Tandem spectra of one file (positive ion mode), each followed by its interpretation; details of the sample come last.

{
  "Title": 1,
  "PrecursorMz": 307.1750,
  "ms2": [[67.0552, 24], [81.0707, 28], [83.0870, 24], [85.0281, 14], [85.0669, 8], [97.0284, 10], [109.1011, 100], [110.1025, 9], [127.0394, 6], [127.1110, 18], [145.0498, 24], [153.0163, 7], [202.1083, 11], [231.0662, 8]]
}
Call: Composition C14H27O7+; not identified further. A better scan would help confirm this. Retention time: 2.9 min.
Annotated peaks: 85.0281 C4H5O2+; 97.0284 C5H5O2+; 109.1011 C8H13+; 127.0394 C6H7O3+; 127.1110 C8H15O+; 145.0498 C6H9O4+

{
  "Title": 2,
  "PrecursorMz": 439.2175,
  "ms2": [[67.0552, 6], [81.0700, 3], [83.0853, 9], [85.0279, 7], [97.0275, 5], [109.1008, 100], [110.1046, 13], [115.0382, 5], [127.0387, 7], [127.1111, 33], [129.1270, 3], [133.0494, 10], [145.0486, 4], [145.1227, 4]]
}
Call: C19H35O11+; most likely C19H34O11 as [M+H]+. No structure assigned. Retention time: 2.9 min.
Annotated peaks: 83.0853 C6H11+; 85.0279 C4H5O2+; 97.0275 C5H5O2+; 109.1008 C8H13+; 115.0382 C5H7O3+; 127.0387 C6H7O3+; 127.1111 C8H15O+; 133.0494 C5H9O4+

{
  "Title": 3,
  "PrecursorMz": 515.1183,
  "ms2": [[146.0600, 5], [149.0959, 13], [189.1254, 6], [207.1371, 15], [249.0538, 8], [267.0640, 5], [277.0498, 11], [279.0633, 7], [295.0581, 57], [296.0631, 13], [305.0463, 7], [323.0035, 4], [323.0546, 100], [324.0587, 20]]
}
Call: C25H23O12+; most likely C25H22O12 as [M+H]+. No structure assigned. Retention time: 3.0 min.
Annotated peaks: 149.0959 C10H13O+; 249.0538 C16H9O3+; 267.0640 C16H11O4+; 277.0498 C17H9O4+; 279.0633 C17H11O4+; 295.0581 C17H11O5+; 323.0546 C18H11O6+

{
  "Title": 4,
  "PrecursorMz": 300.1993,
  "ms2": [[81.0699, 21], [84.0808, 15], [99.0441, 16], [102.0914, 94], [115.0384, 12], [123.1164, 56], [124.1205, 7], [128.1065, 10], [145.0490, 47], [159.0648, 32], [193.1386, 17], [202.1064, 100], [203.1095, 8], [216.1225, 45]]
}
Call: Probably not a sample metabolite as such: magnesium adduct ion, MgC12H31NO4Na+. Retention time: 3.0 min.

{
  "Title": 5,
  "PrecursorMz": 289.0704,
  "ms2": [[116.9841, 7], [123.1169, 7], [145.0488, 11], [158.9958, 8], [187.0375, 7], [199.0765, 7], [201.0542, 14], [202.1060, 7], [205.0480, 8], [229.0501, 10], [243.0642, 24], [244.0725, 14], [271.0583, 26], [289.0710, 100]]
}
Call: Precursor loses CH2O2 to 243.0642, C2H4O2 to 229.0501. Retention time: 3.1 min.

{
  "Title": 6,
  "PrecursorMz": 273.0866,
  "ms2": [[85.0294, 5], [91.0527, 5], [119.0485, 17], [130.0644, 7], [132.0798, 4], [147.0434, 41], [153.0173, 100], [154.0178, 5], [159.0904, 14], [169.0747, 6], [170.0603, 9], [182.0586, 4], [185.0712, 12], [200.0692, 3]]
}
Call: [M+H-H2O]+ of C14H14N2O5; a weak lead is Malonyltryptophan, O=C(O)CC(=O)NC(Cc1c[nH]c2ccccc12)C(=O)O or something close to it. This ion alone may not settle the call. Retention time: 3.1 min.
Annotated peaks: 119.0485 C8H7O+; 130.0644 C9H8N+; 132.0798 C9H10N+; 147.0434 C9H7O2+; 153.0173 C7H5O4+; 159.0904 C10H11N2+; 170.0603 C11H8NO+; 185.0712 C11H9N2O+ (C3H4O3 lost)

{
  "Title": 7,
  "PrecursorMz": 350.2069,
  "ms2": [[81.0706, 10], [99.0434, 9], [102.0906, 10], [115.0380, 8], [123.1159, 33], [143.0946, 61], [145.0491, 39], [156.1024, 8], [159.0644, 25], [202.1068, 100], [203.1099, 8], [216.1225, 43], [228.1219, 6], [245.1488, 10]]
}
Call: C18H28N3O4+; most likely C18H27N3O4 as [M+H]+. No structure assigned. A better scan would help confirm this. Retention time: 3.2 min.
Annotated peaks: 81.0706 C6H9+; 99.0434 C5H7O2+; 102.0906 C5H12NO+; 115.0380 C5H7O3+; 123.1159 C9H15+; 145.0491 C6H9O4+; 156.1024 C8H14NO2+; 159.0644 C7H11O4+; 202.1068 C9H16NO4+; 216.1225 C10H18NO4+; 228.1219 C11H18NO4+; 245.1488 C11H21N2O4+

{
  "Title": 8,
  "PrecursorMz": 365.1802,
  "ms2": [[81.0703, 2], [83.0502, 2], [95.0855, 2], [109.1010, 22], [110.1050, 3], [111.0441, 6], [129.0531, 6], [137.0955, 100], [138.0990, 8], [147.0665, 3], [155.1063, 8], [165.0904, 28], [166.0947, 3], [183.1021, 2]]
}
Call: C16H29O9+; most likely C16H28O9 as [M+H]+. No structure assigned. Retention time: 3.3 min.
Possible structures for C16H28O9 [M+H]+ (probability): 12% CC(=CCCC(C)CC(=O)O)C(=O)OCC(O)C(O)C(O)C(O)CO (in silico); 88% none of these
Annotated peaks: 109.1010 C8H13+; 111.0441 C6H7O2+; 137.0955 C9H13O+; 155.1063 C9H15O2+; 165.0904 C10H13O2+

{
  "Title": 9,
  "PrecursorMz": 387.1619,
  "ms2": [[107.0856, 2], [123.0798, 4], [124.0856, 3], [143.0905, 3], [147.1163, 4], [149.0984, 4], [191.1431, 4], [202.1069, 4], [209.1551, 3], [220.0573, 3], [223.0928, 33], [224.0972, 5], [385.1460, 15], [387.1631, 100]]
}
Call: C16H28NaO9+; most likely C16H28O9 as [M+Na]+. No structure assigned. This ion alone may not settle the call. Retention time: 3.3 min.
Annotated peaks: 107.0856 C8H11+; 123.0798 C8H11O+; 147.1163 C11H15+; 191.1431 C13H19O+; 223.0928 C10H16NaO4+; 387.1631 C16H28NaO9+ precursor

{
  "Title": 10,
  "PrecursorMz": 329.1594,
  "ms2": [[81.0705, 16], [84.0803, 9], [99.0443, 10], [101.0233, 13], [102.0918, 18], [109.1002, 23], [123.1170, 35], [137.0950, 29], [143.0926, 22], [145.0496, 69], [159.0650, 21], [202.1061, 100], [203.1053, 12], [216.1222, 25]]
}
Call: Composition C16H25O7+; not identified further. This ion alone may not settle the call. Retention time: 3.3 min.
Annotated peaks: 81.0705 C6H9+; 99.0443 C5H7O2+; 101.0233 C4H5O3+; 109.1002 C8H13+; 123.1170 C9H15+; 137.0950 C9H13O+; 145.0496 C6H9O4+; 159.0650 C7H11O4+; 203.1053 C13H15O2+

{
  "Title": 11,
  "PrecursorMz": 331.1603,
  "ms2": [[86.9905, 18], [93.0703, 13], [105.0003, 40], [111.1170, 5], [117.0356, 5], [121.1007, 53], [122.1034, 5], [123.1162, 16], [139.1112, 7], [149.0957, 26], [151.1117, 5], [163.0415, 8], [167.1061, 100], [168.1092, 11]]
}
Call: Low-mass fragments fit 123.1162 C9H15+, 121.1007 C9H13+, 93.0703 C7H9+. Retention time: 3.3 min.

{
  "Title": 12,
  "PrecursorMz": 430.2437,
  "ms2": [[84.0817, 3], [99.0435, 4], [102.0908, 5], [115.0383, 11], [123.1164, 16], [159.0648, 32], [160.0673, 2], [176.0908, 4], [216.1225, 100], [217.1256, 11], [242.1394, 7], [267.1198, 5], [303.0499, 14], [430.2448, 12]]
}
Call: Likely COC(=O)CCC(=O)OCCN1C(C)(C)CC(OC(=O)CCC(=O)OC)CC1(C)C (C21H35NO8, [M+H]+). Likely class: Carboxylic acids and derivatives. Retention time: 3.4 min.
Possible structures for C21H35NO8 [M+H]+ (probability): 78% COC(=O)CCC(=O)OCCN1C(C)(C)CC(OC(=O)CCC(=O)OC)CC1(C)C; 22% none of these
Annotated peaks: 99.0435 C5H7O2+; 102.0908 C5H12NO+; 115.0383 C5H7O3+ (*C(=O)CCC(=O)OC); 123.1164 C9H15+; 159.0648 C7H11O4+ (*CCOC(=O)CCC(=O)OC); 176.0908 C7H14NO4+; 216.1225 C10H18NO4+; 242.1394 C12H20NO4+; 430.2448 C21H36NO8+ precursor

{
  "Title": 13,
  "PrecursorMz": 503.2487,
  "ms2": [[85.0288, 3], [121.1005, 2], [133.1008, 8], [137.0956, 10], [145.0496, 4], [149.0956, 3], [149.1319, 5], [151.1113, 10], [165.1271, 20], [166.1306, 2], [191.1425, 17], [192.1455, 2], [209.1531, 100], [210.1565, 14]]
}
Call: [M+H]+ of C24H38O11; a weak lead is CC1=C(C=CC(C)OC2OC(COC3OCC(O)C(O)C3O)C(O)C(O)C2O)C(C)(C)CC(=O)C1 or something close to it. Likely class: Fatty Acyls. Retention time: 3.4 min.
Possible structures for C24H38O11 [M+H]+ (probability): 25% CC1=C(C=CC(C)OC2OC(COC3OCC(O)C(O)C3O)C(O)C(O)C2O)C(C)(C)CC(=O)C1; 7% CC1=CC(=O)CC(C)(C)C1C=CC(C)OC1OC(COC2OC(CO)C(O)C2O)C(O)C(O)C1O; 5% CC1=C(C=CC(C)OC2OC(CO)C(O)C(O)C2OC2OCC(O)(CO)C2O)C(C)(C)CC(=O)C1; 3% 3-Oxo-alpha-ionol 9-[apiosyl-(1->6)-glucoside], CC1=CC(=O)CC(C)(C)C1C=CC(C)OC1OC(COC2OCC(O)(CO)C2O)C(O)C(O)C1O; 60% none of these
Annotated peaks: 133.1008 C10H13+; 137.0956 C9H13O+; 149.1319 C11H17+; 151.1113 C10H15O+; 165.1271 C11H17O+; 191.1425 C13H19O+; 209.1531 C13H21O2+

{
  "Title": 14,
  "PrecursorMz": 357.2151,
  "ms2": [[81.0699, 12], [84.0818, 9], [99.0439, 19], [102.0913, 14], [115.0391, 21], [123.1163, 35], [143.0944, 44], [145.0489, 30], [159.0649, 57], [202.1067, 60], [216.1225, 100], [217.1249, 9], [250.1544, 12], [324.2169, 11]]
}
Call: Probably not a sample metabolite as such: magnesium adduct ion, MgC17H34N2O2Cl+. Retention time: 3.5 min.

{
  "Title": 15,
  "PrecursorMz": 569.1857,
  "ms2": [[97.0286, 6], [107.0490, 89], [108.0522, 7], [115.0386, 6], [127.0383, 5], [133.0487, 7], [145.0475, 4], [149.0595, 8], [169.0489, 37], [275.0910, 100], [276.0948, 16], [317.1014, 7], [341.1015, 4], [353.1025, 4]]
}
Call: C26H33O14+; most likely C26H32O14 as [M+H]+. No structure assigned. Likely class: Flavonoids. Retention time: 3.5 min.
Possible structures for C26H32O14 [M+H]+ (probability): 30% O=C(CCc1ccc(O)cc1)c1c(O)cc(O)cc1OC1OC(COC2OCC(O)C(O)C2O)C(O)C(O)C1O; 4% Phloretin xylosyl-galactoside, O=C(CCc1ccc(O)cc1)c1c(O)cc(O)cc1OC1OC(CO)C(O)C(O)C1OC1OC(CO)C(O)C1O; 66% none of these
Annotated peaks: 97.0286 C5H5O2+; 107.0490 C7H7O+; 115.0386 C5H7O3+; 127.0383 C6H7O3+; 133.0487 C5H9O4+; 149.0595 C9H9O2+; 169.0489 C8H9O4+; 275.0910 C15H15O5+; 317.1014 C17H17O6+; 341.1015 C19H17O6+

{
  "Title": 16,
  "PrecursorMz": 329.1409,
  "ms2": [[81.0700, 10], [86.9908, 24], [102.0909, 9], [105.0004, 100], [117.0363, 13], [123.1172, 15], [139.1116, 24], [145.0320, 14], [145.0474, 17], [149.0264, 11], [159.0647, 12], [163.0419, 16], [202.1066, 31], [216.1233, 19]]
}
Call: Low-mass fragments fit 139.1116 C9H15O+, 123.1172 C9H15+, 81.0700 C6H9+. Retention time: 3.5 min.

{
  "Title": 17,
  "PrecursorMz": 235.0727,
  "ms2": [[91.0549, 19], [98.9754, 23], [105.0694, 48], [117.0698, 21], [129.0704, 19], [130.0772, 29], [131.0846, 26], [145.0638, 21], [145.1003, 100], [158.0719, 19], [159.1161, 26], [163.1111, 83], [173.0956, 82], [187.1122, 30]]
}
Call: Low-mass fragments fit 131.0846 C10H11+, 129.0704 C10H9+, 117.0698 C9H9+, 105.0694 C8H9+, 91.0549 C7H7+. Retention time: 3.6 min.

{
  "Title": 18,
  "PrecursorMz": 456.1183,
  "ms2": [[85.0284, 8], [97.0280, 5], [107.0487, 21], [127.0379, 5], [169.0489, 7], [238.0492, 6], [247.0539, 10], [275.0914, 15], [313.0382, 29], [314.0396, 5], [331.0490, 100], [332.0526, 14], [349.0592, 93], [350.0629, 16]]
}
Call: Low-mass fragments fit 85.0284 C4H5O2+. Retention time: 3.6 min.

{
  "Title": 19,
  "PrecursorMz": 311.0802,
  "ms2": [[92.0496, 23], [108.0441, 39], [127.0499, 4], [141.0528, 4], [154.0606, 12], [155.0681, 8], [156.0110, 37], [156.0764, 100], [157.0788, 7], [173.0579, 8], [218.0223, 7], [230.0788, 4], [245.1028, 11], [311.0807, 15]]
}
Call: Likely Sulfadimethoxine, COc1cc(NS(=O)(=O)c2ccc(N)cc2)nc(OC)n1 (C12H14N4O4S, [M+H]+). Likely class: Benzene and substituted derivatives. Retention time: 3.9 min.
Possible structures for C12H14N4O4S [M+H]+ (probability): 79% Sulfadimethoxine, COc1cc(NS(=O)(=O)c2ccc(N)cc2)nc(OC)n1; 9% sulphamoprine, COc1cc(OC)nc(NS(=O)(=O)c2ccc(N)cc2)n1; 5% Sulfadoxine, COc1ncnc(NS(=O)(=O)c2ccc(N)cc2)c1OC; 7% none of these
Annotated peaks: 92.0496 C6H6N+ (*c1ccc(N)cc1); 108.0441 C6H6NO+; 154.0606 C6H8N3O2+ (*Nc1cc(OC)nc(OC)n1); 156.0110 C6H6NO2S+ (*S(=O)(=O)c1ccc(N)cc1); 156.0764 C6H10N3O2+ (*Nc1cc(OC)nc(OC)n1); 218.0223 C6H8N3O4S+ (*S(=O)(=O)Nc1cc(OC)nc(OC)n1); 245.1028 C12H13N4O2+ (H2O2S lost); 311.0807 C12H15N4O4S+ precursor

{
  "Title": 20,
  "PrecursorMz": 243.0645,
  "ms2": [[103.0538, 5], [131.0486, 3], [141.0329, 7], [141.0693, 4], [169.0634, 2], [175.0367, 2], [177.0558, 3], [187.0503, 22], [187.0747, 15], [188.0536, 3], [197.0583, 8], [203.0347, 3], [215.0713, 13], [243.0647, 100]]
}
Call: Precursor loses CH2O2 to 197.0583, C2H2O3 to 169.0634. Low-mass fragments fit 141.0693 C11H9+, 103.0538 C8H7+. Retention time: 4.1 min.

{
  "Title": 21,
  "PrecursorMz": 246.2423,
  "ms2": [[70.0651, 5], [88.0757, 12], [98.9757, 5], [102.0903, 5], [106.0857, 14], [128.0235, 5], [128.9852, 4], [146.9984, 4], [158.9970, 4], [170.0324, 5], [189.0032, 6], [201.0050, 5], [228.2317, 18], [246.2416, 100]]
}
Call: Composition C14H32NO2+; not identified further. A better scan would help confirm this. Retention time: 4.5 min.

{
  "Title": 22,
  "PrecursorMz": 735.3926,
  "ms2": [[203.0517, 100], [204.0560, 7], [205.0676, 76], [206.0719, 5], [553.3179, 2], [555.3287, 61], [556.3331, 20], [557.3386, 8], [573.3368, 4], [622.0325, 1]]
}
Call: Ion formula probably C37H60NaO13+. Retention time: 5.0 min.
Annotated peaks: 203.0517 C6H12NaO6+; 205.0676 C6H14NaO6+; 555.3287 C31H48NaO7+

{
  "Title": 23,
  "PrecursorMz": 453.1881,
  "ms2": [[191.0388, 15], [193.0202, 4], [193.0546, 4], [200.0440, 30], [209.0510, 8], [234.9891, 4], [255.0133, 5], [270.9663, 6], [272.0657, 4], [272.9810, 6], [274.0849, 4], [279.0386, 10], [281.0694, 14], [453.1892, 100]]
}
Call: Ion formula probably C24H30NaO7+. A better scan would help confirm this. Retention time: 5.6 min.

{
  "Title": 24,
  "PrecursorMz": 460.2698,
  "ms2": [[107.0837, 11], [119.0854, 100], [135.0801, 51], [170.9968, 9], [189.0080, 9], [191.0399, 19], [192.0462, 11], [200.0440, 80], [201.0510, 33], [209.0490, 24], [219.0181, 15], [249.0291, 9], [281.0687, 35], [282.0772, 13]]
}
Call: Low-mass fragments fit 119.0854 C9H11+. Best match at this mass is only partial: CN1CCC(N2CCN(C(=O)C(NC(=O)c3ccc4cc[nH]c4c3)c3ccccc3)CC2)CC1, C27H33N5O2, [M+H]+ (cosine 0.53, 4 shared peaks). Retention time: 5.8 min.

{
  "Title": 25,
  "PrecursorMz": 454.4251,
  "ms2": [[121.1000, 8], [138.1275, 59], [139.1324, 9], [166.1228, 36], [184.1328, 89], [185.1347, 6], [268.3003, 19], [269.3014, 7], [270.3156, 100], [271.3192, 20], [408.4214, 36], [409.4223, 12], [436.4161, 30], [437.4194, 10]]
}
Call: [M+H]+ of C28H55NO3; a weak lead is 10-(octadecylamino)-10-oxodecanoic acid, CCCCCCCCCCCCCCCCCCNC(=O)CCCCCCCCC(=O)O or something close to it. Retention time: 9.3 min.
Possible structures for C28H55NO3 [M+H]+ (probability): 69% 10-(octadecylamino)-10-oxodecanoic acid, CCCCCCCCCCCCCCCCCCNC(=O)CCCCCCCCC(=O)O; 31% none of these
Annotated peaks: 121.1000 C9H13+; 138.1275 C9H16N+; 166.1228 C10H16NO+; 184.1328 C10H18NO2+; 268.3003 C18H38N+; 270.3156 C18H40N+; 436.4161 C28H54NO2+ (H2O lost)

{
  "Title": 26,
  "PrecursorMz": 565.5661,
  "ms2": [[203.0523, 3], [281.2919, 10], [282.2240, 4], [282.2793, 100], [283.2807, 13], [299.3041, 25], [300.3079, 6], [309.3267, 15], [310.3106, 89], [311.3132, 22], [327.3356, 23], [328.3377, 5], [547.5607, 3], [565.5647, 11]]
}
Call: [M+H]+ of C36H72N2O2; probably N-[2-(hexadecanoylamino)ethyl]octadecanamide, CCCCCCCCCCCCCCCCCC(=O)NCCNC(=O)CCCCCCCCCCCCCCC or a near isomer. Likely class: Fatty Acyls. Retention time: 9.8 min.
Possible structures for C36H72N2O2 [M+H]+ (probability): 73% N-[2-(hexadecanoylamino)ethyl]octadecanamide, CCCCCCCCCCCCCCCCCC(=O)NCCNC(=O)CCCCCCCCCCCCCCC; 27% none of these
Annotated peaks: 282.2793 C18H36NO+; 299.3041 C18H39N2O+; 309.3267 C20H41N2+; 310.3106 C20H40NO+; 327.3356 C20H43N2O+; 565.5647 C36H73N2O2+ precursor

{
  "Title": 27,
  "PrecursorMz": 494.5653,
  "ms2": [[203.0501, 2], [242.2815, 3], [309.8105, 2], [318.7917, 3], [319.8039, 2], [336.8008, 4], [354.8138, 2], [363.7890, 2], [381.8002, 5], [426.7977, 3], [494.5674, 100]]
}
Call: Likely inorganic or metal-containing ion. Retention time: 10.1 min.

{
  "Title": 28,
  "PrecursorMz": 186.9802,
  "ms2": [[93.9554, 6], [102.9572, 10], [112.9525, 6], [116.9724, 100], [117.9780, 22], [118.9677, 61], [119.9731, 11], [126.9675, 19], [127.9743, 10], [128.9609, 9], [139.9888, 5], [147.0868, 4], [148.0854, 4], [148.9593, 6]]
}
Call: Likely inorganic or metal-containing ion. Retention time: 10.4 min.

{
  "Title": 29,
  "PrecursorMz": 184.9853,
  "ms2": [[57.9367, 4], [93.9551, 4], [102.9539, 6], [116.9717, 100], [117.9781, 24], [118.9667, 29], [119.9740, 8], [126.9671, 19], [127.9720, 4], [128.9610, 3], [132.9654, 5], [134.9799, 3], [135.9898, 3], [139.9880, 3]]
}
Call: Likely inorganic or metal-containing ion. Retention time: 10.5 min.

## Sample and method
Source given for the study: food metagenome
Mass spectrometer: maXis
Time: day 2 of fermentation
Extract: methanol
Strain: apple variety Fuji
Material: supernatant from fermenting juice
Latitude and longitude as deposited: 33.07 N, 116.59 W
Method: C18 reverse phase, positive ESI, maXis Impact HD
Project: GFOP - Food - Plate1-26;28
Keywords: Food, Global FoodOmics, GFOP, Beverage
